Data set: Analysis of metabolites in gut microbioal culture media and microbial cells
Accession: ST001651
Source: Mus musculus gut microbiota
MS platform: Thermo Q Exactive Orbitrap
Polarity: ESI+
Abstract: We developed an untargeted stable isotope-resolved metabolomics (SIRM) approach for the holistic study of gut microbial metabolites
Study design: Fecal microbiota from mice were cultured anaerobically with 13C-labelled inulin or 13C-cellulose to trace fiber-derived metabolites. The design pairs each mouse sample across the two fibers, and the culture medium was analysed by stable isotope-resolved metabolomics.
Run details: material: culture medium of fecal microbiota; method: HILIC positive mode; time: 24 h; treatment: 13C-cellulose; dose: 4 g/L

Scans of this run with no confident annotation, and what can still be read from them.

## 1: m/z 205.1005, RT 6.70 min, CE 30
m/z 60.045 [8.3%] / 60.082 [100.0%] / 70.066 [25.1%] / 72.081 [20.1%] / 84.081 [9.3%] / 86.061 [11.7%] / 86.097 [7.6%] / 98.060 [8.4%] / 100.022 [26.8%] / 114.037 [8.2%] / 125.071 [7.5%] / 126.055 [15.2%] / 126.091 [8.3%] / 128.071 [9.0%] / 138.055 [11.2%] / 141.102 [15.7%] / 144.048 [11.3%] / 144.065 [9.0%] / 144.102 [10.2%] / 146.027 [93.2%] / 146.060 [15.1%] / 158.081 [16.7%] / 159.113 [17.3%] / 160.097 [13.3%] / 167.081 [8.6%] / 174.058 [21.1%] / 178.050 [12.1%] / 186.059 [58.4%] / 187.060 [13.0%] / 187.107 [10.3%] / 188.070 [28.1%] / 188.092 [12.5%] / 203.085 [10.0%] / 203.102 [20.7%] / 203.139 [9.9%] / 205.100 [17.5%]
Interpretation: Mass differences fit CH5N to 174.058, C3H9N to 146.027. Candidate ion formulas, none certain: C8H17N2O2S+ (score 0.75, explains 59%). The first would be C8H16N2O2S as [M+H]+. If C8H17N2O2S+: peaks explained: 174.058 C7H12NO2S+, 159.113 C7H15N2O2+, 146.027 C5H8NO2S+, 144.102 C7H14NO2+, 144.048 C6H10NOS+, 141.102 C7H13N2O+, 128.071 C6H10NO2+, 126.091 C7H12NO+, 126.055 C6H8NO2+, 125.071 C6H9N2O+, 114.037 C5H8NS+, 100.022 C4H6NS+, 98.060 C5H8NO+, 86.097 C5H12N+, 86.061 C4H8NO+, 84.081 C5H10N+, 72.081 C4H10N+, 70.066 C4H8N+, 60.082 C3H10N+, 60.045 C2H6NO+.

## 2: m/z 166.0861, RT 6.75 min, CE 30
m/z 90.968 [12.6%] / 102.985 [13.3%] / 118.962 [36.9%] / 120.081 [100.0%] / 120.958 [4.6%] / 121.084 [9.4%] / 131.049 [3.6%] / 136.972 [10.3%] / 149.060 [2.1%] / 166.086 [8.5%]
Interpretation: Ion formula C9H12NO2+; adduct and structure open. (p = 1.00).
Peak formulas, by exact mass: 166.086 C9H12NO2+ precursor | 120.081 C8H10N+ (CH2O2 lost)
Structure candidates, most likely first: 0.30 Cinnamic acid, O=C(O)C=Cc1ccccc1 as [M+NH4]+ | 0.11 Phenylalanine, NC(Cc1ccccc1)C(=O)O as [M+H]+ | 0.59 other

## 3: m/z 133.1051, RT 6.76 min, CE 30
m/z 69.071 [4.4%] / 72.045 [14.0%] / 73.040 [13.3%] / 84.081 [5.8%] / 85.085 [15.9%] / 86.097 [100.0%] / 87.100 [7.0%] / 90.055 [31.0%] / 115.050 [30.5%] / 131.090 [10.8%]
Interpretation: [M+H]+ of C6H13NO2; a weak lead is Leucine, CC(C)CC(N)C(=O)O or something close to it. What was isolated is the M+1 isotope of that ion. (p = 0.60) The spectrum may be mixed.
